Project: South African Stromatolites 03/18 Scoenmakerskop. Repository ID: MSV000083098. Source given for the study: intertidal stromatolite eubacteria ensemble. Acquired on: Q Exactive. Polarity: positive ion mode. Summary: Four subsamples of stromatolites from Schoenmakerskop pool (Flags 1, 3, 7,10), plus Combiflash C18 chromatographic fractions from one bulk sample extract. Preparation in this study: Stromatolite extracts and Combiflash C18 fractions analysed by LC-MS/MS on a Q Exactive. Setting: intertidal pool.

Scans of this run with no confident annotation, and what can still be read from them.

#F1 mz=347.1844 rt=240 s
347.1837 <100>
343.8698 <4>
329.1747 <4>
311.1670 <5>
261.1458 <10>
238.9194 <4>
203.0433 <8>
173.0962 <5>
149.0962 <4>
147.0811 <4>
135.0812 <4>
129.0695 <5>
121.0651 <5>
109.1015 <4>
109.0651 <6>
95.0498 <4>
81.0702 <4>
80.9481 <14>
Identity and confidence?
Losses from the precursor: H2O to 329.1747. Low-mass fragments fit 149.0962 C10H13O+, 135.0812 C9H11O+, 129.0695 C10H9+, 121.0651 C8H9O+, 109.1015 C8H13+, 109.0651 C7H9O+, 95.0498 C6H7O+, 81.0702 C6H9+. No confident formula. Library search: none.

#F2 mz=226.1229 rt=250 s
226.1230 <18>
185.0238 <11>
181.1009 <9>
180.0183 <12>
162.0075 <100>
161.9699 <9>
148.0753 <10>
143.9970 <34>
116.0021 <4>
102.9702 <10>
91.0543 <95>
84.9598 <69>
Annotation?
Best ion formula, uncertain: C15H16NO+. Some main peaks are unassigned, so the spectrum may be mixed.

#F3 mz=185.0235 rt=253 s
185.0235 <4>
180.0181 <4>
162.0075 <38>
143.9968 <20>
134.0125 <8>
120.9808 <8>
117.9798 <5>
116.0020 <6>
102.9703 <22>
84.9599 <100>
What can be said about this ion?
Probably not a sample metabolite as such: calcium adduct ion, CaC5H9N2O3+. Estimated probability 0.93.

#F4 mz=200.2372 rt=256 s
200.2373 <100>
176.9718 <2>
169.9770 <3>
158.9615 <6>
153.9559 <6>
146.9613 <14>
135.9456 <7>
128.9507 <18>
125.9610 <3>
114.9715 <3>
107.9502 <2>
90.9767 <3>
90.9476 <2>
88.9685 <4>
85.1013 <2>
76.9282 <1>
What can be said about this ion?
Best ion formula, uncertain: C13H30N+. This spectrum alone may not be enough to confirm it.

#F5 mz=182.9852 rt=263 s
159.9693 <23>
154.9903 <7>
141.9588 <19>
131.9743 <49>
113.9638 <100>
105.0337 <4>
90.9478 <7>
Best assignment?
Likely inorganic or metal-containing ion. Estimated probability 0.80.

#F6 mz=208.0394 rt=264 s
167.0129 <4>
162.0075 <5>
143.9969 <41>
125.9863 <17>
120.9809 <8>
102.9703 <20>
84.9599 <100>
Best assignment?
Probably not a sample metabolite as such: calcium adduct ion, CaC7H10N3O2+. Estimated probability 0.80.

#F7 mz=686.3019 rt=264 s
669.2751 <79> <C32H45O15+>
625.2460 <13>
497.6006 <5>
453.1724 <4>
409.1493 <11> <C20H25O9+>
281.1014 <4> <C14H17O6+>
237.0759 <18> <C12H13O5+>
217.1070 <24> <C10H17O5+>
193.0496 <23> <C10H9O4+>
173.0810 <15> <C8H13O4+>
155.0703 <100> <C8H11O3+>
149.0234 <6> <C8H5O3+>
111.0439 <8> <C6H7O2+>
83.0493 <4> <C5H7O+>
What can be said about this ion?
Ion C32H48NO15+, likely [M+NH4]+ of C32H44O15; structure open. Estimated probability 0.88.
Chance of each structure for C32H44O15 [M+NH4]+: O=C1CCCCC(=O)OCCOCCOC(=O)c2ccc(cc2)C(=O)OCCOCCOC(=O)CCCCC(=O)OCCOCCO1 (in silico) (0.06); O=C1CCCCC(=O)OCCOCCOC(=O)c2ccccc2C(=O)OCCOCCOC(=O)CCCCC(=O)OCCOCCO1 (in silico) (0.05); O=C1CCCCC(=O)OCCOCCOC(=O)c2cccc(c2)C(=O)OCCOCCOC(=O)CCCCC(=O)OCCOCCO1 (in silico) (0.04); not listed (0.85)

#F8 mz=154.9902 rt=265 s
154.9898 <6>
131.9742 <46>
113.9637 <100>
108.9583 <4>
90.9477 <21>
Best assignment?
Likely inorganic or metal-containing ion. Estimated probability 0.80.

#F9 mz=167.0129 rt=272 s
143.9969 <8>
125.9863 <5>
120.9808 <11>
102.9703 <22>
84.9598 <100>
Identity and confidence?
Likely inorganic or metal-containing ion. Estimated probability 0.80.

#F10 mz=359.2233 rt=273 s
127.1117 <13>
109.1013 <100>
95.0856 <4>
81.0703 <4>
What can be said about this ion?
Ranked ion formulas (unconfirmed): C22H31O4+, score 0.83. Assuming C22H31O4+: fragment formulas: 127.1117 C8H15O+, 109.1013 C8H13+, 95.0856 C7H11+, 81.0703 C6H9+. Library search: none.

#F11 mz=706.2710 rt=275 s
689.2458 <100> <C34H41O15+>
645.2171 <17> <C32H37O14+>
601.1970 <5>
473.1434 <12> <C24H25O10+>
435.0767 <4> <C16H19O14+>
429.1200 <9> <C22H21O9+>
385.0932 <15> <C20H17O8+>
369.9863 <4>
359.0779 <8> <C18H15O8+>
341.0639 <7>
237.0757 <37> <C12H13O5+>
217.1080 <15> <C10H17O5+>
193.0498 <52> <C10H9O4+>
173.0810 <7> <C8H13O4+>
155.0704 <60> <C8H11O3+>
149.0233 <20> <C8H5O3+>
111.0444 <10> <C6H7O2+>
83.0494 <11> <C5H7O+>
Annotation?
Ion C34H44NO15+, likely [M+NH4]+ of C34H40O15; structure open. Estimated probability 0.82.

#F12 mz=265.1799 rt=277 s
265.1815 <28> <C16H25O3+ (precursor)>
237.1278 <100>
233.1538 <70> <C15H21O2+>
222.1042 <50>
215.1432 <30> <C15H19O+>
209.0964 <27>
208.0889 <28>
201.1638 <74> <C15H21+>
191.1434 <41> <C13H19O+>
159.1169 <29> <C12H15+>
149.0236 <52>
145.1012 <39> <C11H13+>
135.1170 <24> <C10H15+>
131.0854 <36> <C10H11+>
121.1011 <33> <C9H13+>
93.0700 <33> <C7H9+>
81.0702 <28> <C6H9+>
79.0545 <23> <C6H7+>
Best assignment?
Ion formula C16H25O3+; adduct and structure open. Estimated probability 1.00.

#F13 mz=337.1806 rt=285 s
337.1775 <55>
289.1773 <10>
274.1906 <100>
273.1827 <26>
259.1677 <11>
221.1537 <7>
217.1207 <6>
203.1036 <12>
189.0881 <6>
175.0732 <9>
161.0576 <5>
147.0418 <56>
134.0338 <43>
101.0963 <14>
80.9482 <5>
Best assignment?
Best ion formula, uncertain: C22H25O3+. This ion alone may not settle the call.

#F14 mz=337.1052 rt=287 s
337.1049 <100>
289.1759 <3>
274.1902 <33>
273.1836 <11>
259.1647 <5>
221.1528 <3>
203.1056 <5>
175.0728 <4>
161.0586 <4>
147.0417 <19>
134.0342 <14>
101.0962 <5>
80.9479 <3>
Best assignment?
Best ion formula, uncertain: C18H18NaO5+. This scan alone may not settle the call.

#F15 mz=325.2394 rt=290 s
307.2268 <24> <C19H31O3+>
289.2168 <5> <C19H29O2+>
191.1430 <4> <C13H19O+>
165.1275 <100> <C11H17O+>
99.0806 <10> <C6H11O+>
Which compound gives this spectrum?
Best ion formula, uncertain: C19H33O4+. Estimated probability 0.69.

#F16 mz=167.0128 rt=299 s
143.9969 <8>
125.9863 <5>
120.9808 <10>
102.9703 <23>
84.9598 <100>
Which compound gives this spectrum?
Likely inorganic or metal-containing ion. Estimated probability 0.80.

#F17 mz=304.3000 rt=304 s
304.3000 <100> <C21H38N+ (precursor)>
212.2375 <24> <C14H30N+>
91.0543 <39> <C7H7+>
90.9766 <2>
What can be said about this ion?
[M]+ of C21H38N; probably Benzododecinium, CCCCCCCCCCCC[N+](C)(C)Cc1ccccc1 or a near isomer. Estimated probability 0.82.
Chance of each structure for C21H38N [M]+: Benzododecinium, CCCCCCCCCCCC[N+](C)(C)Cc1ccccc1 (0.82); not listed (0.18)

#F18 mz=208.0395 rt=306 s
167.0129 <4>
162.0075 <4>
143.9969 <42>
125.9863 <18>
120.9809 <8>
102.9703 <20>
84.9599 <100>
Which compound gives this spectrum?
Probably not a sample metabolite as such: calcium adduct ion, CaC7H10N3O2+. Estimated probability 0.80.

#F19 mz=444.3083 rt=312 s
399.2504 <41> <C18H40O7P+>
384.3000 <5>
299.1624 <72> <C12H28O6P+>
273.9144 <5>
260.1824 <5>
243.0991 <4> <C8H20O6P+>
199.0733 <100> <C6H16O5P+>
186.9608 <5>
143.0104 <12> <C2H8O5P+>
125.0001 <6> <C2H6O4P+>
101.0963 <28> <C6H13O+>
98.9841 <12> <H4O4P+>
91.9039 <8>
83.0857 <20> <C6H11+>
What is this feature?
Ion C20H47NO7P+, likely [M+NH4]+ of C20H43O7P; structure open. Estimated probability 0.84.
Chance of each structure for C20H43O7P [M+NH4]+: CCCCCCOCCOP(=O)(OCCOCCCC)OCCOCCCC (in silico) (0.10); not listed (0.90)

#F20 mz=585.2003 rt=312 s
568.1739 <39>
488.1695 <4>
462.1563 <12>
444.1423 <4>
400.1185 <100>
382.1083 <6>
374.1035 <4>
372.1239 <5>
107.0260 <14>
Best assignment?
Losses from the precursor: NH3 to 568.1739. Ranked ion formulas (unconfirmed): C30H34ClN2O8+, score 0.13. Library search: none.

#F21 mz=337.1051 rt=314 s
337.1049 <100> <C18H18NaO5+ (precursor)>
305.2111 <26>
301.2146 <3>
187.1117 <3> <C13H15O+>
163.1118 <7> <C11H15O+>
159.1165 <6> <C12H15+>
137.0963 <5> <C9H13O+>
135.1170 <4> <C10H15+>
133.0652 <16> <C9H9O+>
121.1015 <3> <C9H13+>
121.0648 <3> <C8H9O+>
119.0858 <6> <C9H11+>
107.0856 <5> <C8H11+>
98.0729 <3>
95.0857 <6> <C7H11+>
93.0701 <7> <C7H9+>
81.0698 <3> <C6H9+>
80.9482 <4>
Which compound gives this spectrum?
Best ion formula, uncertain: C18H18NaO5+. Estimated probability 0.56.

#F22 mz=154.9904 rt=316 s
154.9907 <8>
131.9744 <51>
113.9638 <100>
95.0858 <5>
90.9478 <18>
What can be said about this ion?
Probably not a sample metabolite as such: iron adduct ion, FeC4H7N2O+. Estimated probability 0.92.

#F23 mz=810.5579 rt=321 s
810.5582 <8> <C41H80NO14+ (precursor)>
728.0992 <7>
496.4941 <6>
353.7333 <7>
291.2325 <23> <C19H31O2+>
266.2436 <6>
247.2060 <19> <C17H27O+>
177.1124 <21> <C8H17O4+>
175.0978 <10>
165.0915 <7> <C10H13O2+>
160.8303 <6>
147.0809 <13> <C10H11O+>
133.0860 <68> <C6H13O3+>
131.0705 <9> <C6H11O3+>
121.0646 <11> <C8H9O+>
89.0598 <100> <C4H9O2+>
87.0443 <22> <C4H7O2+>
85.1015 <18> <C6H13+>
Which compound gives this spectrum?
[M+NH4]+ of C41H76O14; a weak lead is CCCCCCCCCc1ccc(OCCOCCOCCOCCOCCOCCOCCOCCOCCOCCOCCOCCOCCO)cc1 or something close to it. Estimated probability 0.52.
Chance of each structure for C41H76O14 [M+NH4]+: CCCCCCCCCc1ccc(OCCOCCOCCOCCOCCOCCOCCOCCOCCOCCOCCOCCOCCO)cc1 (0.23); CCCCCCC(C)(C)c1ccc(OCCOCCOCCOCCOCCOCCOCCOCCOCCOCCOCCOCCOCCO)cc1 (0.05); CCC(C)CCC(CC)c1ccc(OCCOCCOCCOCCOCCOCCOCCOCCOCCOCCOCCOCCOCCO)cc1 (0.05); CCCCCC(C)(CC)c1ccc(OCCOCCOCCOCCOCCOCCOCCOCCOCCOCCOCCOCCOCCO)cc1 (0.03); not listed (0.64)

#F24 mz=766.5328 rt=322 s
766.5310 <7> <C39H76NO13+ (precursor)>
750.9308 <6>
749.4975 <8>
664.3893 <6>
617.0586 <6>
291.2335 <22> <C19H31O2+>
247.2057 <27> <C17H27O+>
177.1127 <17> <C8H17O4+>
175.0968 <8> <C8H15O4+>
165.0916 <7> <C10H13O2+>
149.0963 <11> <C10H13O+>
147.0804 <12> <C10H11O+>
133.0862 <56> <C6H13O3+>
131.0703 <10> <C6H11O3+>
121.0648 <7> <C8H9O+>
89.0598 <100> <C4H9O2+>
87.0442 <27> <C4H7O2+>
85.1014 <18> <C6H13+>
Best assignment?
[M+NH4]+ of C39H72O13; a weak lead is CCCCCCCCCc1ccc(OCCOCCOCCOCCOCCOCCOCCOCCOCCOCCOCCOCCO)cc1 or something close to it. Estimated probability 0.52.
Chance of each structure for C39H72O13 [M+NH4]+: CCCCCCCCCc1ccc(OCCOCCOCCOCCOCCOCCOCCOCCOCCOCCOCCOCCO)cc1 (0.33); CCCCCCC(C)(C)c1ccc(OCCOCCOCCOCCOCCOCCOCCOCCOCCOCCOCCOCCO)cc1 (0.04); not listed (0.63)

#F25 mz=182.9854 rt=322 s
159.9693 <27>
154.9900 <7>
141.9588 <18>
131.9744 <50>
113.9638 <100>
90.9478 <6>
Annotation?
Likely inorganic or metal-containing ion. Estimated probability 0.80.
